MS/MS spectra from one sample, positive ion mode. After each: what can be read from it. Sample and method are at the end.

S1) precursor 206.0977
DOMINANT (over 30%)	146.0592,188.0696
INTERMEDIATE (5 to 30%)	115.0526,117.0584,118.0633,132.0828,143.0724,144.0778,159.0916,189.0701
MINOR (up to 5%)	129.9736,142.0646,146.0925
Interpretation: Best ion formula, uncertain: C15H12N+. May be an in-source fragment. Much of the strong signal is not assigned to this ion. tR 1.4 min.

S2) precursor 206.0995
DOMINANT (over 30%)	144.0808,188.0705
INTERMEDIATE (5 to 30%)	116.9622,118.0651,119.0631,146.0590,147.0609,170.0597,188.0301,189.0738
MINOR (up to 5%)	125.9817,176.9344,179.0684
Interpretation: By mass alone: 144.0808 C10H10N+, 118.0651 C8H8N+. No confident formula. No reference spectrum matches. tR 1.3 min.

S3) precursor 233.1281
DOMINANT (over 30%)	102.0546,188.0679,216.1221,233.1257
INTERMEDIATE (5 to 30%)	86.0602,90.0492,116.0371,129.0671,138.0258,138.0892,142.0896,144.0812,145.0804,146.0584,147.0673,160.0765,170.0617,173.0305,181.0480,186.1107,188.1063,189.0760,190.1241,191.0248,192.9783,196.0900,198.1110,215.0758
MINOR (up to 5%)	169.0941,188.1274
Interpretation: By mass alone: 144.0812 C10H10N+, 102.0546 C4H8NO2+, 86.0602 C4H8NO+. No confident formula. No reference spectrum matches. tR 1.8 min.

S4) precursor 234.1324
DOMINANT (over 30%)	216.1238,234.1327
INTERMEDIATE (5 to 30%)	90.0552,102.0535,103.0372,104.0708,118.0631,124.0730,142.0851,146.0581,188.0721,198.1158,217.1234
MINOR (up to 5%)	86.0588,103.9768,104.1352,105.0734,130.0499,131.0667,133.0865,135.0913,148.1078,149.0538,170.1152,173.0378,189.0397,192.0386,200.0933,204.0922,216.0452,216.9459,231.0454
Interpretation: Ion formula C10H20NO5+; adduct and structure open. A better scan would help confirm this. tR 1.8 min.

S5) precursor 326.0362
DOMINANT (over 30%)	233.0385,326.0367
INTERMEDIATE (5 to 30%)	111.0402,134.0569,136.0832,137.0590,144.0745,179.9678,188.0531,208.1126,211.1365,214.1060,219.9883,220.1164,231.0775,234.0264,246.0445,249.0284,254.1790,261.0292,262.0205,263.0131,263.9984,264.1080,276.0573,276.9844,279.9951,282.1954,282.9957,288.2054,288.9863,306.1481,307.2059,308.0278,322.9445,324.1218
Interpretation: Best ion formula, uncertain: C11H12N5O3S2+. A better scan would help confirm this. tR 2.0 min.

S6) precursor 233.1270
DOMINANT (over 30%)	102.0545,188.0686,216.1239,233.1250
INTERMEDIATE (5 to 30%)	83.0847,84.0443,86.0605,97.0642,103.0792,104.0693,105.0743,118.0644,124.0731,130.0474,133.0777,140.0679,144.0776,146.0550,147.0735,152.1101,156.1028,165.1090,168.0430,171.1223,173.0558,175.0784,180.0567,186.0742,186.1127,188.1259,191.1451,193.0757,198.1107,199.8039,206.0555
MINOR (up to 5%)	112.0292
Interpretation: Losses from the precursor: C2H7N to 188.0686. By mass alone: 118.0644 C8H8N+, 102.0545 C4H8NO2+, 86.0605 C4H8NO+, 84.0443 C4H6NO+, 83.0847 C6H11+. No confident formula. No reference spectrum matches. tR 1.8 min.

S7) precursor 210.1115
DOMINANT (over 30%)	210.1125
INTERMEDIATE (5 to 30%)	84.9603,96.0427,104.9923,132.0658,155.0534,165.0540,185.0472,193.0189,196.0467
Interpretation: Ion formula C11H16NO3+; adduct and structure open. A better scan would help confirm this. tR 2.0 min.

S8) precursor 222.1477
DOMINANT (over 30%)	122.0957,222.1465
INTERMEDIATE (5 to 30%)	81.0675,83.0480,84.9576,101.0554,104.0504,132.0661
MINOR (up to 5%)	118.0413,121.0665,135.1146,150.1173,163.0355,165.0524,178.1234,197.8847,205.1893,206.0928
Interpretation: By mass alone: 122.0957 C8H12N+. Ranked ion formulas (unconfirmed): C13H20NO2+, score 0.16. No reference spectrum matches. tR 2.0 min.

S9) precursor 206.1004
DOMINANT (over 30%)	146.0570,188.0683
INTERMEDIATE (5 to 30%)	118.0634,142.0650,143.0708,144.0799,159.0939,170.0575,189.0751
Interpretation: By mass alone: 144.0799 C10H10N+. No confident formula. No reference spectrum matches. tR 1.4 min.

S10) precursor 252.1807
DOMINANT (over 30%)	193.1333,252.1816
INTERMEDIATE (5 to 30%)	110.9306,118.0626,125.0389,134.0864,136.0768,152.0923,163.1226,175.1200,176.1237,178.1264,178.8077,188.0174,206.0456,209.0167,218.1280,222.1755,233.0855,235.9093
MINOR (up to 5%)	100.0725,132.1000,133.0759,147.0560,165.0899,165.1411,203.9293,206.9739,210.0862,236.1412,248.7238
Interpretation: By mass alone: 163.1226 C10H15N2+, 133.0759 C8H9N2+. No confident formula. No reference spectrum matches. tR 1.9 min.

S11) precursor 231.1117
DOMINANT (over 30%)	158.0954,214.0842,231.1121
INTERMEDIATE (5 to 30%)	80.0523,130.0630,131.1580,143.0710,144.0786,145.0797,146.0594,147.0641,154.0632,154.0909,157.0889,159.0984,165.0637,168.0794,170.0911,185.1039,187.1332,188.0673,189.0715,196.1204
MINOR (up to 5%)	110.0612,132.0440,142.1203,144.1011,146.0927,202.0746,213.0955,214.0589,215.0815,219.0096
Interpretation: Ion formula C13H15N2O2+; adduct and structure open. A better scan would help confirm this. tR 2.1 min.

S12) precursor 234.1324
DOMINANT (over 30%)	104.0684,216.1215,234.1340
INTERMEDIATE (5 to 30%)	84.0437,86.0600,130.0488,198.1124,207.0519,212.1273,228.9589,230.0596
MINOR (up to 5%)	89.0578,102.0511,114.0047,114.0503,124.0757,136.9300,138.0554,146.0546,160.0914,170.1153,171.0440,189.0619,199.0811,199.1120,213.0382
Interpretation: Ion C10H20NO5+, likely [M+H]+ of C10H19NO5; structure open. A better scan would help confirm this. Estimated probability 0.83. tR 1.8 min.
Peaks: 234.1340 precursor | 216.1215 C10H18NO4+ | 198.1124 C10H16NO3+ | 138.0554 C7H8NO2+ | 130.0488 C5H8NO3+ | 124.0757 C7H10NO+ | 86.0600 C4H8NO+ | 84.0437 C4H6NO+
Possible structures for C10H19NO5 [M+H]+ (probability): Hopantenic acid, CC(C)(CO)C(O)C(=O)NCCCC(=O)O, p=23% | something else, p=77%

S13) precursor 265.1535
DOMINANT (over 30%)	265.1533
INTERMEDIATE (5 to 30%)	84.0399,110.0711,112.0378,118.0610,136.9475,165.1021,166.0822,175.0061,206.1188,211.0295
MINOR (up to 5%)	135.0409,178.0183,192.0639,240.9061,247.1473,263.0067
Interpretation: Best ion formula, uncertain: C14H21N2O3+. This spectrum alone may not be enough to confirm it. tR 1.3 min.

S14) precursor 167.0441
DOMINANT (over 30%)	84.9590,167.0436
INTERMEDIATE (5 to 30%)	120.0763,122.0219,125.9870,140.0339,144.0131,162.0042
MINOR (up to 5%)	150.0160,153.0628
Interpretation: Best ion formula, uncertain: C7H7N2O3+. A better scan would help confirm this. tR 1.0 min.

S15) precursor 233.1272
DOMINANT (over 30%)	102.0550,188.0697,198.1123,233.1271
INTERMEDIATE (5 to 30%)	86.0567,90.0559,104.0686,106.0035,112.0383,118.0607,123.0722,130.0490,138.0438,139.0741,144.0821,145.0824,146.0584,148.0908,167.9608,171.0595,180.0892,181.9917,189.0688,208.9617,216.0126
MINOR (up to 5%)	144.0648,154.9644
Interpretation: Ion C13H17N2O2+, likely [M+H]+ of C13H16N2O2; structure open. A better scan would help confirm this. Estimated probability 0.92. tR 1.8 min.
Peaks: 233.1271 precursor | 188.0697 C11H10NO2+ | 139.0741 C8H11O2+ | 112.0383 C5H6NO2+ | 102.0550 C4H8NO2+
Possible structures for C13H16N2O2 [M+H]+ (probability): 2-(dimethylamino)-3-(1H-indol-3-yl)propanoic acid, CN(C)C(Cc1c[nH]c2ccccc12)C(=O)O, p=48% | something else, p=52%

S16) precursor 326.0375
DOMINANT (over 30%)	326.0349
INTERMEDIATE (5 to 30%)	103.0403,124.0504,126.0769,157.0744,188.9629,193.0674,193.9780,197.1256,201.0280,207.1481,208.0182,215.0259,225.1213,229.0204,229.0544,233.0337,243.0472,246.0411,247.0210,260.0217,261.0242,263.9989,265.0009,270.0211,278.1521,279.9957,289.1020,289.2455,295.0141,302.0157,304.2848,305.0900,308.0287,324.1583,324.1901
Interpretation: Best ion formula, uncertain: C11H12N5O3S2+. tR 2.0 min.

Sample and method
Organism: Homo sapiens
Mass spectrometer: maXis impact HD
Run details: extract: 90% ethanol-water; material: stool (fecal swab); method: reverse-phase C18 LC-MS, maXis Impact HD qTOF
Project: American Gut Phase 1 - Metabolomics
